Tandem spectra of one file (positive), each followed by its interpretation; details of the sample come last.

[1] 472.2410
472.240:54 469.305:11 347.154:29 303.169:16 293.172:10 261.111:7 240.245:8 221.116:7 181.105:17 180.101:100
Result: Not annotated. Retention 207 s.

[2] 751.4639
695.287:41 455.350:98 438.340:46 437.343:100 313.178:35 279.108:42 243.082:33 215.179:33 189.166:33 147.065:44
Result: Composition C41H67O12+; not identified further. Retention 293 s.

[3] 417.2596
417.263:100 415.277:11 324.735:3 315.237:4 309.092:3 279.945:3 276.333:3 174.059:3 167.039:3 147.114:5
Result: Tentative composition C23H38NaO5+. This scan alone may not settle the call. Retention 343 s.

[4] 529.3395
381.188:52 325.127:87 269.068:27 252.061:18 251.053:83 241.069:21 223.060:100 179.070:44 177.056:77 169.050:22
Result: Tentative composition C28H49O9+. This scan alone may not settle the call. Retention 450 s.

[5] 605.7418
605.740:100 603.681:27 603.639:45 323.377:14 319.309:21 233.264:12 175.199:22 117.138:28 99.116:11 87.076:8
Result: Low-mass fragments fit 117.138 C6H17N2+, 99.116 C7H15+. Retention 572 s.

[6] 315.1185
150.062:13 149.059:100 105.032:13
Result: Ranked ion formulas (unconfirmed): C13H19N2O7+ (score 0.22, explains 45%). Retention 674 s.

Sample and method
Species: Homo sapiens
Instrument: maXis
This injection: material: feces
Title: Danone fermentation study
Tags: fecal, fermentation, fermented foods
